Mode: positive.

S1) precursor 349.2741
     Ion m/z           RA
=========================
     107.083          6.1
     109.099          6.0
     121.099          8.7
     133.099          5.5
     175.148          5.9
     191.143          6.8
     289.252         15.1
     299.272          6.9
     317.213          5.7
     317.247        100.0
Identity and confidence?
Not annotated. Retention time: 11.2 min.

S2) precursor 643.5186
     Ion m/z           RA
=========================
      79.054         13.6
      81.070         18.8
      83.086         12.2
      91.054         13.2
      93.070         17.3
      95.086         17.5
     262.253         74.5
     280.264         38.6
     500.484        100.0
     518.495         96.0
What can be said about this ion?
Low-mass fragments fit 95.086 C7H11+, 93.070 C7H9+, 91.054 C7H7+, 83.086 C6H11+, 81.070 C6H9+, 79.054 C6H7+. Retention time: 11.6 min.

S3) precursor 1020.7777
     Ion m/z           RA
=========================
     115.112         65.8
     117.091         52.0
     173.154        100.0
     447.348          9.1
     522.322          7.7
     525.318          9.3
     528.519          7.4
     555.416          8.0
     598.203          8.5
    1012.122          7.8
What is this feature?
Low-mass fragments fit 173.154 C10H21O2+, 117.091 C6H13O2+, 115.112 C7H15O+. Retention time: 12.2 min.

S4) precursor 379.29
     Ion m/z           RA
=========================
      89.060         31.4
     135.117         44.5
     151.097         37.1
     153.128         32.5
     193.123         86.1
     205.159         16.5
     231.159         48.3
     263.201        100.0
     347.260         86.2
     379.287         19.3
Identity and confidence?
Low-mass fragments fit 153.128 C10H17O+, 151.097 C6H15O4+, 135.117 C10H15+, 89.060 C4H9O2+. Retention time: 11.5 min.

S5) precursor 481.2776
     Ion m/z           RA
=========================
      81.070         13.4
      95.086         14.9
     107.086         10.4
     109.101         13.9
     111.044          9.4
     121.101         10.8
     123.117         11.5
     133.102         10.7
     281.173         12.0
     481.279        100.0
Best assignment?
Low-mass fragments fit 123.117 C9H15+, 121.101 C9H13+, 111.044 C6H7O2+, 109.101 C8H13+, 107.086 C8H11+, 95.086 C7H11+, 81.070 C6H9+. Retention time: 10.9 min.

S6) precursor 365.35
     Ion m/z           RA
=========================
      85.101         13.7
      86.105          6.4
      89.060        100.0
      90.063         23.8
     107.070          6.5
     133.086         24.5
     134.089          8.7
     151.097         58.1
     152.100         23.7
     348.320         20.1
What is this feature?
Low-mass fragments fit 151.097 C6H15O4+, 133.086 C6H13O3+, 107.070 C4H11O3+, 89.060 C4H9O2+, 85.101 C6H13+. Retention time: 11.4 min.

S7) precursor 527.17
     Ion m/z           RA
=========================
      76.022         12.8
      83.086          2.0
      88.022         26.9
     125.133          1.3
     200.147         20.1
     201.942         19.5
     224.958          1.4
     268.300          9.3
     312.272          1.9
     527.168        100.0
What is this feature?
Low-mass fragments fit 83.086 C6H11+. Retention time: 13.0 min.

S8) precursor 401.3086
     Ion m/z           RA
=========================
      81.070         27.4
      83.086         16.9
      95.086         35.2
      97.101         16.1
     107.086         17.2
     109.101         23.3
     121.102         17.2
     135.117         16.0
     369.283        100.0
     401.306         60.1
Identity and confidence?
Low-mass fragments fit 135.117 C10H15+, 121.102 C9H13+, 109.101 C8H13+, 107.086 C8H11+, 97.101 C7H13+, 95.086 C7H11+, 83.086 C6H11+, 81.070 C6H9+. Retention time: 11.4 min.

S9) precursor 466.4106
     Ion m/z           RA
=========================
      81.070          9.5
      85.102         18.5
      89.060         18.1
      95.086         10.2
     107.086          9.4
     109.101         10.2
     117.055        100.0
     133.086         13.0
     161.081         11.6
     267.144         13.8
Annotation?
Low-mass fragments fit 161.081 C7H13O4+, 133.086 C6H13O3+, 117.055 C5H9O3+, 109.101 C8H13+, 107.086 C8H11+, 95.086 C7H11+, 89.060 C4H9O2+, 85.102 C6H13+, 81.070 C6H9+. Retention time: 11.1 min.

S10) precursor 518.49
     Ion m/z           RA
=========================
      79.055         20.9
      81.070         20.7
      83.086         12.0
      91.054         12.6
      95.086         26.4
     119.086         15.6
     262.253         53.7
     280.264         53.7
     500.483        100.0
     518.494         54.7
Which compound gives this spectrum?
Low-mass fragments fit 119.086 C9H11+, 95.086 C7H11+, 91.054 C7H7+, 83.086 C6H11+, 81.070 C6H9+, 79.055 C6H7+. Retention time: 12.1 min.

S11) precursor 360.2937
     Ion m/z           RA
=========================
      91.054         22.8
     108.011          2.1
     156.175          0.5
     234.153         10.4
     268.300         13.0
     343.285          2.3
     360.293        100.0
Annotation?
Low-mass fragments fit 91.054 C7H7+. Retention time: 12.3 min.

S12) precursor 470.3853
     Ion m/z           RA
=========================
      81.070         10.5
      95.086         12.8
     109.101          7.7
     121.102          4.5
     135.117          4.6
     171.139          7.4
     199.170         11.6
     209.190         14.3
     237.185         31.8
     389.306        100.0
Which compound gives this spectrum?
Low-mass fragments fit 171.139 C10H19O2+, 109.101 C8H13+, 95.086 C7H11+, 81.070 C6H9+. Retention time: 11.8 min.

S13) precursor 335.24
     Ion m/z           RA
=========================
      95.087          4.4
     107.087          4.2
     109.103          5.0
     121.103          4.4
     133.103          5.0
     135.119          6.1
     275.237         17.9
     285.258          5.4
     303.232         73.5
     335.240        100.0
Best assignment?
Not annotated. Retention time: 11.0 min.

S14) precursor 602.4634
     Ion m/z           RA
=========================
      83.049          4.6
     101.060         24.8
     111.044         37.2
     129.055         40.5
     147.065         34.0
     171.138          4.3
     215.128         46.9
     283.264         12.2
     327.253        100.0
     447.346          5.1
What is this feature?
Low-mass fragments fit 147.065 C6H11O4+, 129.055 C6H9O3+, 111.044 C6H7O2+, 101.060 C5H9O2+. Retention time: 12.2 min.

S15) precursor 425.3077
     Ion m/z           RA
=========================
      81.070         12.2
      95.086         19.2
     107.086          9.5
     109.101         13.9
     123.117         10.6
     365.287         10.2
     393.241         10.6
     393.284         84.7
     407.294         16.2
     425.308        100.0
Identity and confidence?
Low-mass fragments fit 123.117 C9H15+, 109.101 C8H13+, 107.086 C8H11+, 95.086 C7H11+, 81.070 C6H9+. Retention time: 11.4 min.

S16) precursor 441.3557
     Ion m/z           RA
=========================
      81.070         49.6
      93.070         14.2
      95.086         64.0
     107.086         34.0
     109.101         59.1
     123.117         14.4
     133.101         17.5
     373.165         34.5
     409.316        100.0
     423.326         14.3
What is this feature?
Low-mass fragments fit 133.101 C10H13+, 123.117 C9H15+, 109.101 C8H13+, 107.086 C8H11+, 95.086 C7H11+, 93.070 C7H9+, 81.070 C6H9+. Retention time: 11.9 min.

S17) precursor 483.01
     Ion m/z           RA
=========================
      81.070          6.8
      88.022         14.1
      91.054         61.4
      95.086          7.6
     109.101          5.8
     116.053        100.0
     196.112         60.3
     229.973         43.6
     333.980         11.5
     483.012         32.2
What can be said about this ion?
Low-mass fragments fit 109.101 C8H13+, 95.086 C7H11+, 91.054 C7H7+, 81.070 C6H9+. Retention time: 11.2 min.

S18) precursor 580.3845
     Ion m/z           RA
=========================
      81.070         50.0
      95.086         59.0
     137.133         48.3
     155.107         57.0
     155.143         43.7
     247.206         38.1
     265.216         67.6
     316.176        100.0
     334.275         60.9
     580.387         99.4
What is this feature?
Low-mass fragments fit 155.143 C10H19O+, 155.107 C9H15O2+, 137.133 C10H17+, 95.086 C7H11+, 81.070 C6H9+. Retention time: 11.3 min.

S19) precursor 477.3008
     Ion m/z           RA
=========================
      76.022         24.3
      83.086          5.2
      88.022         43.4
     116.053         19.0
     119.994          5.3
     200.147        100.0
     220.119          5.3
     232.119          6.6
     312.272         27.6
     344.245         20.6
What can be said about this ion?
Low-mass fragments fit 83.086 C6H11+. Retention time: 12.3 min.

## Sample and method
Source given for the study: environmental samples
MS platform: Q Exactive
Study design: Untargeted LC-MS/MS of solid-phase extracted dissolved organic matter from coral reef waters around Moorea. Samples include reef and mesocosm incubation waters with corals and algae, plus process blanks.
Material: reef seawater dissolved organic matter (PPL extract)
Extract: solid-phase extraction (PPL)
Setting: coral reef, Moorea
Study: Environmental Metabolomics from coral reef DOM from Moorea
